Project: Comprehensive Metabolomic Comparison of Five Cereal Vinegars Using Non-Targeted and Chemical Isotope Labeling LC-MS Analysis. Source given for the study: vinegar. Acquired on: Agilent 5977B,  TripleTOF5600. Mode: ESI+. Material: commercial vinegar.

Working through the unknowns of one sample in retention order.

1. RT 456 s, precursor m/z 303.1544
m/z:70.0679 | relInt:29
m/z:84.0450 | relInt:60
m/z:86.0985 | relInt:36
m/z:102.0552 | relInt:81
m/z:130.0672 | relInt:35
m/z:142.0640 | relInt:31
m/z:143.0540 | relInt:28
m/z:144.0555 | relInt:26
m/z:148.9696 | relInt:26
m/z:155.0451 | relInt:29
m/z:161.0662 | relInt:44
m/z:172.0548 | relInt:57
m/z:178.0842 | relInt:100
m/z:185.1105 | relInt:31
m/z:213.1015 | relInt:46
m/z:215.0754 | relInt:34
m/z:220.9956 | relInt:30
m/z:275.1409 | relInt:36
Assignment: By mass alone: 155.0451 C6H7N2O3+, 102.0552 C4H8NO2+, 84.0450 C4H6NO+. Often a marker: 84.0450 (glutamate or glutamine fragment); isomers are possible.

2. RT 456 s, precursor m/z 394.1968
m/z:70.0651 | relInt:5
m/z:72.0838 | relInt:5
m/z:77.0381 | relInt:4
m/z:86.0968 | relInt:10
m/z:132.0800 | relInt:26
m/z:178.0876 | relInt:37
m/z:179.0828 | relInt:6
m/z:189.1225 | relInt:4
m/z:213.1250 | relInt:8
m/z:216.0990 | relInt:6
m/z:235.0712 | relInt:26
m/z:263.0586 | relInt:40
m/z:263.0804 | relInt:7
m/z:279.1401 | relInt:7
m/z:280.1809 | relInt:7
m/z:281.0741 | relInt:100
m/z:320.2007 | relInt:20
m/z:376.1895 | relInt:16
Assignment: By mass alone: 86.0968 C5H12N+, 70.0651 C4H8N+.

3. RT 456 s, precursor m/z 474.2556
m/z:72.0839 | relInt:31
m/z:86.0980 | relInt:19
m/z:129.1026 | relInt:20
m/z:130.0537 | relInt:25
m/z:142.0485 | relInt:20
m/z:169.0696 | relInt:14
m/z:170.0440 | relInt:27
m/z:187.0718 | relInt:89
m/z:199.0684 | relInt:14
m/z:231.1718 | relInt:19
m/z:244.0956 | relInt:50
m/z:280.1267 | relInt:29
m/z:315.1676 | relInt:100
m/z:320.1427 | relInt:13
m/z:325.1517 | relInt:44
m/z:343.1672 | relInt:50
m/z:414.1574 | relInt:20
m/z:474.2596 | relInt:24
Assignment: Tentative composition C20H36N5O8+. Estimated probability 0.54.
Ranked candidates for C20H35N5O8 [M+H]+: Gln-Asp-Val-Leu, CC(C)CC(NC(=O)C(NC(=O)C(CC(=O)O)NC(=O)C(N)CCC(N)=O)C(C)C)C(=O)O (0.13) | CC(C)CC(NC(=O)C(NC(=O)CNC(=O)CNC(=O)CCC(N)C(=O)O)C(C)C)C(=O)O (in silico) (0.05) | not listed (0.82)
Fragment ions: m/z 129.1026 C6H13N2O+ | m/z 130.0537 C8H6N2+• | m/z 142.0485 C4H6N4O2+• | m/z 187.0718 C7H11N2O4+ | m/z 231.1718 C11H23N2O3+ | m/z 280.1267 C8H18N5O6+ | m/z 315.1676 C13H23N4O5+ | m/z 325.1517 C14H21N4O5+ | m/z 343.1672 C19H23N2O4+ | m/z 474.2596 C20H36N5O8+ precursor

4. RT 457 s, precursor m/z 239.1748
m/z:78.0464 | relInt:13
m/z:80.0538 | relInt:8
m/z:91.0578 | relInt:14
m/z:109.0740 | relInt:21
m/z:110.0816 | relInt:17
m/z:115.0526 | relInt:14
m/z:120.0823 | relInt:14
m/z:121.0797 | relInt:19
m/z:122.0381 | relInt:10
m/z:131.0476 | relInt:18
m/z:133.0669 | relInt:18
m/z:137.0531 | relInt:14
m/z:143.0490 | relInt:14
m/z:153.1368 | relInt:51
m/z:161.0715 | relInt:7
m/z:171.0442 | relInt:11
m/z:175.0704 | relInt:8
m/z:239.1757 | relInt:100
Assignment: Not annotated.

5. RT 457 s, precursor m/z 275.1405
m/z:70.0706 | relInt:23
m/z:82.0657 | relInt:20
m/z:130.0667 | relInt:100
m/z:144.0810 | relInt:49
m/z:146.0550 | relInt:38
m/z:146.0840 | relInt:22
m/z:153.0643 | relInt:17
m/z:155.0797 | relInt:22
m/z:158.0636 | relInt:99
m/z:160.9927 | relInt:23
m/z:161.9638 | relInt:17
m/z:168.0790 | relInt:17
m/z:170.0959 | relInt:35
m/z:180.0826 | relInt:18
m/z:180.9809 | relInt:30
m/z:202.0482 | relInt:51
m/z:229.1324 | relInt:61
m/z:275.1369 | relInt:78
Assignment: By mass alone: 144.0810 C10H10N+, 82.0657 C5H8N+.

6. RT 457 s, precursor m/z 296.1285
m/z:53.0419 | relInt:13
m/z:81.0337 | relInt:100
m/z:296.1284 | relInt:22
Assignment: Tentative composition C18H18NO3+. Estimated probability 0.72.
Fragment ions: m/z 81.0337 C5H5O+ | m/z 296.1284 C18H18NO3+ precursor

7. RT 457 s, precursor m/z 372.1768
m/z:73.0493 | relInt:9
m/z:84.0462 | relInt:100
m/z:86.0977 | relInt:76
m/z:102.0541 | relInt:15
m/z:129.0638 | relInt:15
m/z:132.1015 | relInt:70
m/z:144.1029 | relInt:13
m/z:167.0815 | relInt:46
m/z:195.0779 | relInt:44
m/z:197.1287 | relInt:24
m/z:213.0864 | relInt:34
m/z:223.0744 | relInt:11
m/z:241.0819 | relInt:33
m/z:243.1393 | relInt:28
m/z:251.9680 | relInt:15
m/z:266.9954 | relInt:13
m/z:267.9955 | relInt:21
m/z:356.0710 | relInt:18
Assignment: By mass alone: 144.1029 C7H14NO2+, 102.0541 C4H8NO2+.

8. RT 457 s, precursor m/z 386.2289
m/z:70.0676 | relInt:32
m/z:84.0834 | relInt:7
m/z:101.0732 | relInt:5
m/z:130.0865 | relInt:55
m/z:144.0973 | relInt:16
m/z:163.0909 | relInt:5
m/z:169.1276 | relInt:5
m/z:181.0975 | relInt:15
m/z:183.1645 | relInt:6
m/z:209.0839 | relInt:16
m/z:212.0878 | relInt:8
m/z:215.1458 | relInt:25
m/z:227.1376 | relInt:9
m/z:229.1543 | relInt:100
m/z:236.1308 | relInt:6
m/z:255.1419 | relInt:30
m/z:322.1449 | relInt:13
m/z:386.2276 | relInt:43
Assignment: Likely formula C18H31N3O6 ([M+H]+, ion C18H32N3O6+). Estimated probability 0.72.
Fragment ions: m/z 130.0865 C6H12NO2+ | m/z 181.0975 C9H13N2O2+ | m/z 209.0839 C14H11NO+• | m/z 212.0878 C5H14N3O6+ | m/z 229.1543 C11H21N2O3+ | m/z 386.2276 C18H32N3O6+ precursor

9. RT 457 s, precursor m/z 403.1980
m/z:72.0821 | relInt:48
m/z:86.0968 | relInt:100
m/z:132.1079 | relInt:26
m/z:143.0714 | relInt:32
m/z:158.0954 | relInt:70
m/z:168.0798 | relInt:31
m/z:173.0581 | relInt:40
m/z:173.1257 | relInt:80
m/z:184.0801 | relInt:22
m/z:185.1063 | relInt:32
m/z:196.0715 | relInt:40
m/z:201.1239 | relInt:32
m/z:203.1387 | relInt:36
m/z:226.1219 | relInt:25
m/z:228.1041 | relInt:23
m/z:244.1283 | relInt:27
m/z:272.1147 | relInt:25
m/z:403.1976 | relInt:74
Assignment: By mass alone: 143.0714 C7H11O3+, 86.0968 C5H12N+. Often a marker: 86.0968 (leucine or isoleucine immonium); isomers are possible.

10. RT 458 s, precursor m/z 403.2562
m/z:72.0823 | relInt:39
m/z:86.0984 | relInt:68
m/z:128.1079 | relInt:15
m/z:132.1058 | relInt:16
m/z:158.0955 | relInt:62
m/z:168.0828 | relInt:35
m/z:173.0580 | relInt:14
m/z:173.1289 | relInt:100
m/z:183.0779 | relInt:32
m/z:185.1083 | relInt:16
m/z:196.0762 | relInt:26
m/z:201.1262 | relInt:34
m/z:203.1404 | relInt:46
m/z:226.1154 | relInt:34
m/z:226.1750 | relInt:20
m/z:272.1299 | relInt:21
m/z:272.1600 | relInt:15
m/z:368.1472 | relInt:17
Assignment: By mass alone: 128.1079 C7H14NO+.

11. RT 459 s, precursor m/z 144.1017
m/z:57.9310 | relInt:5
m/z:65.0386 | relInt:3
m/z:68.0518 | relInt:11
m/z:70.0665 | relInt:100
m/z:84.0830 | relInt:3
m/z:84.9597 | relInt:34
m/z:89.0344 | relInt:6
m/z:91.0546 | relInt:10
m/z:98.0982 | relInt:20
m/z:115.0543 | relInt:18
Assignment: Tentative composition C7H14NO2+. This spectrum alone may not be enough to confirm it.

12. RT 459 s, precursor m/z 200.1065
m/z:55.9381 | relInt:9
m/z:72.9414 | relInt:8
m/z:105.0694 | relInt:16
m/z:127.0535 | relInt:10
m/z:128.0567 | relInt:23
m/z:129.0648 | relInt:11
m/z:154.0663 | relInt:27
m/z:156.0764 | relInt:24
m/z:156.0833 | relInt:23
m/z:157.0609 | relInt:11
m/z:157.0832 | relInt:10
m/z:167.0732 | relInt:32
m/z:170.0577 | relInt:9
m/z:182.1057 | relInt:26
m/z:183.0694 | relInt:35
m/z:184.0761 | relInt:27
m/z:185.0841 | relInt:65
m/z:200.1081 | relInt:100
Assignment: Formula candidates: C13H14NO+ (54% of fragment height). If right, neutral C13H13NO, [M+H]+. Assuming C13H14NO+: fragments: 184.0761 C12H10NO+, 154.0663 C11H8N+, 127.0535 C10H7+, 105.0694 C8H9+. Losses from the precursor: C2H6O to 154.0663.

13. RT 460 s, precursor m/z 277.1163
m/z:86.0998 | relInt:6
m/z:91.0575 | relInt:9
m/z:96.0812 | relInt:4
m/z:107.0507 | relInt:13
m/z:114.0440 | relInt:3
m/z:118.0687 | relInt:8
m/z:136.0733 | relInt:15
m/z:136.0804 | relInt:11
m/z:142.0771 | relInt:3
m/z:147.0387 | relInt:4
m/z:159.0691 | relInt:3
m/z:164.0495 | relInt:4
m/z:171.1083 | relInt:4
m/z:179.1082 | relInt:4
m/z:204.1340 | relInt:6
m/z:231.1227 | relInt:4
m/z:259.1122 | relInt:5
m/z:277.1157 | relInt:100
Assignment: By mass alone: 96.0812 C6H10N+.

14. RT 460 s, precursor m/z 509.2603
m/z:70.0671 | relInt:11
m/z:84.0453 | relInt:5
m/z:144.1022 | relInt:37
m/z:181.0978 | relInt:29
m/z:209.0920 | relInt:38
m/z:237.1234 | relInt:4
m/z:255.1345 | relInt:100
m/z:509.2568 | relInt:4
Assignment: The ion at 255.1345 would be the monomer if this is a proton-bound dimer. Formula candidates: C24H37N4O8+ (86% of fragment height); C29H37N2O6+ (89% of fragment height). By mass alone: 84.0453 C4H6NO+.

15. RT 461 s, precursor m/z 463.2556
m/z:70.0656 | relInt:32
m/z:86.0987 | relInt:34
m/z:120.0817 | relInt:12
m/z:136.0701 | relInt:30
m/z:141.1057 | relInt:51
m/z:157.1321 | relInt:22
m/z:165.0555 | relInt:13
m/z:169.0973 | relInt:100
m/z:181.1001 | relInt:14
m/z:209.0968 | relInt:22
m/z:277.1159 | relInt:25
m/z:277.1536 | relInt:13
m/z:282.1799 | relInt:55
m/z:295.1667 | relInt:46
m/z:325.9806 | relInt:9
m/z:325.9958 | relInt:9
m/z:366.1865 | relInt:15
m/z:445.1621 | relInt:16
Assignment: By mass alone: 120.0817 C8H10N+, 70.0656 C4H8N+. Often a marker: 70.0656 (proline immonium); isomers are possible.
